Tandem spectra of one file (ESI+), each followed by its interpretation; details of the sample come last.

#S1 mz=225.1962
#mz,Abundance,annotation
81.0702,2,C6H9+ (loss of C7H16N2O)
83.0857,5,C6H11+ (loss of C7H14N2O)
95.0856,2,C7H11+ (loss of C6H14N2O)
100.1121,39,C6H14N+ (loss of C7H11NO)
105.0336,6,C7H5O+ (loss of C6H20N2)
105.0700,3,C8H9+ (loss of C5H16N2O)
107.0855,2,C8H11+ (loss of C5H14N2O)
109.0649,2,C7H9O+ (loss of C6H16N2)
109.1013,7,C8H13+ (loss of C5H12N2O)
121.0648,2,C8H9O+ (loss of C5H16N2)
121.1012,3,C9H13+ (loss of C4H12N2O)
123.0806,2,C8H11O+ (loss of C5H14N2)
133.0650,2,
137.0963,2,C9H13O+ (loss of C4H12N2)
143.1180,7,C7H15N2O+ (loss of C6H10)
147.1168,2,C11H15+ (loss of C2H10N2O)
149.0599,15,
149.0963,2,
151.0755,2,
165.0912,5,
207.1380,5,
225.1963,100,C13H25N2O+ (precursor)
Result: Tentatively Dicyclohexylurea, O=C(NC1CCCCC1)NC1CCCCC1 or a related isomer (C13H24N2O, [M+H]+). Observed at 8.6 min.
Structure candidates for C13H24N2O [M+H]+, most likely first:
  Dicyclohexylurea, O=C(NC1CCCCC1)NC1CCCCC1 23%
  not listed 77%

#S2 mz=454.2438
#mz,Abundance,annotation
89.0599,37,C4H9O2+
93.0700,14,C7H9+
95.0855,14,C7H11+
99.0441,21,C5H7O2+
105.0701,14,C8H9+
107.0857,15,C8H11+
109.1012,16,C8H13+
117.0912,68,C6H13O2+
119.0858,14,C9H11+
133.1015,16,C10H13+
135.1017,94,C6H15O3+
143.0854,14,C11H11+
145.1013,20,C11H13+
193.1013,23,C15H13+
203.1070,21,C13H15O2+
211.1125,25,C15H15O+
239.1075,48,C16H15O2+
257.1169,15,
267.1019,100,
285.1125,41,
329.1388,54,
419.2042,23,
Result: Best ion formula, uncertain: C23H36NO8+. Observed at 8.8 min.

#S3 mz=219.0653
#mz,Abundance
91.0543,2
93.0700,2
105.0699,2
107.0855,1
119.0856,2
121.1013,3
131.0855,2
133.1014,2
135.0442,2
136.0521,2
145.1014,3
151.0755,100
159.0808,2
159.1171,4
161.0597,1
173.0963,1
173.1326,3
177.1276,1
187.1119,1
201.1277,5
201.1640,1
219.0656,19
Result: Best ion formula, uncertain: C12H11O4+. Observed at 9.0 min.

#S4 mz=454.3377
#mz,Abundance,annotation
89.0599,30,C4H9O2+
101.0598,6,C5H9O2+
117.0911,42,C6H13O2+
129.0700,100,C10H9+
133.0860,7,C6H13O3+
135.1016,9,C6H15O3+
157.1014,10,C12H13+
185.0963,45,C13H13O+
201.0913,5,C13H13O2+
229.1225,5,C15H17O2+
257.1175,29,
267.1017,4,
275.1277,5,
285.1129,4,
288.2532,4,C16H34NO3+ (loss of C6H14O5)
318.2643,4,
319.1908,7,
332.2798,11,C18H38NO4+ (loss of C4H10O4)
344.3168,5,C20H42NO3+ (loss of C2H6O5)
346.2956,7,C19H40NO4+ (loss of C3H8O4)
347.1487,9,
347.1866,6,
Result: Best ion formula, uncertain: C22H48NO8+. Observed at 9.0 min.

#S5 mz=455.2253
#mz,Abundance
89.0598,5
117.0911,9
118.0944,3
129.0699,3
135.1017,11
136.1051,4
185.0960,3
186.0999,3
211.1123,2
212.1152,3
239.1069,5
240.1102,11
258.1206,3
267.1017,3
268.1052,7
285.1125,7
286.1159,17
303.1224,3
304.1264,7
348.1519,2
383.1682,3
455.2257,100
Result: Ion formula C21H36NaO9+; adduct and structure open. This ion alone may not settle the call. Observed at 8.9 min.

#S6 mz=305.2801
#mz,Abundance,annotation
81.0701,4,
93.0699,1,
95.0856,5,C7H11+
105.0700,1,
107.0856,1,
109.1013,1,
119.0856,2,
121.1012,1,
133.1013,3,
135.1169,1,
161.1326,5,C12H17+ (loss of C4H20N2O3)
178.1592,1,
179.1432,2,
196.1697,15,
211.1693,4,
214.1802,4,
224.2012,2,
228.1961,100,C13H26NO2+ (loss of C3H11NO)
241.2276,10,C14H29N2O+ (loss of C2H8O2)
287.1645,1,
287.2004,1,
Result: Best ion formula, uncertain: C16H37N2O3+. This ion alone may not settle the call. Observed at 8.7 min.

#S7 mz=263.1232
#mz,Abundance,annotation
77.0058,26,C2H5OS+ (loss of C11H19Cl)
79.0544,14,C6H7+ (loss of C7H17ClOS)
81.0701,66,C6H9+ (loss of C7H15ClOS)
83.0857,10,C6H11+ (loss of C7H13ClOS)
93.0700,28,C7H9+ (loss of C6H15ClOS)
95.0856,84,C7H11+ (loss of C6H13ClOS)
103.0213,17,C4H7OS+ (loss of C9H17Cl)
107.0856,38,C8H11+ (loss of C5H13ClOS)
109.1012,30,C8H13+ (loss of C5H11ClOS)
117.0369,36,C5H9OS+ (loss of C8H15Cl)
119.0526,12,C5H11OS+ (loss of C8H13Cl)
121.1012,56,C9H13+ (loss of C4H11ClOS)
123.1168,13,C9H15+ (loss of C4H9ClOS)
135.1169,26,C10H15+ (loss of C3H9ClOS)
137.1326,29,C10H17+ (loss of C3H7ClOS)
143.0623,19,C8H12Cl+ (loss of C5H12OS)
157.0781,13,C9H14Cl+ (loss of C4H10OS)
157.1011,9,
177.1639,74,C13H21+ (loss of H3ClOS)
185.0962,15,
227.1465,61,C13H23OS+ (loss of HCl)
263.1234,100,C13H24ClOS+ (precursor)
Result: Best ion formula, uncertain: C13H24ClOS+. Observed at 8.9 min.

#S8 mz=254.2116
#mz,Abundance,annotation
81.0701,37,C6H9+ (loss of C9H19NO2)
83.0857,19,C6H11+ (loss of C9H17NO2)
85.0649,38,C5H9O+ (loss of C10H19NO)
86.0682,18,
93.0700,28,C7H9+ (loss of C8H19NO2)
95.0856,51,C7H11+ (loss of C8H17NO2)
105.0700,17,C8H9+ (loss of C7H19NO2)
107.0856,23,C8H11+ (loss of C7H17NO2)
109.1013,32,C8H13+ (loss of C7H15NO2)
119.0855,17,C9H11+ (loss of C6H17NO2)
121.1013,32,C9H13+ (loss of C6H15NO2)
135.1169,30,C10H15+ (loss of C5H13NO2)
152.1436,17,C10H18N+ (loss of C5H10O2)
160.1202,16,
171.0806,23,
178.1311,17,
186.1361,21,
204.1465,27,
208.2060,37,C14H26N+ (loss of CH2O2)
213.0911,73,
222.1575,18,
254.2121,100,C15H28NO2+ (precursor)
Result: Ion formula C15H28NO2+; adduct and structure open. Observed at 8.9 min.

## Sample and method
Source given for the study: environmental samples
MS platform: Q Exactive
Study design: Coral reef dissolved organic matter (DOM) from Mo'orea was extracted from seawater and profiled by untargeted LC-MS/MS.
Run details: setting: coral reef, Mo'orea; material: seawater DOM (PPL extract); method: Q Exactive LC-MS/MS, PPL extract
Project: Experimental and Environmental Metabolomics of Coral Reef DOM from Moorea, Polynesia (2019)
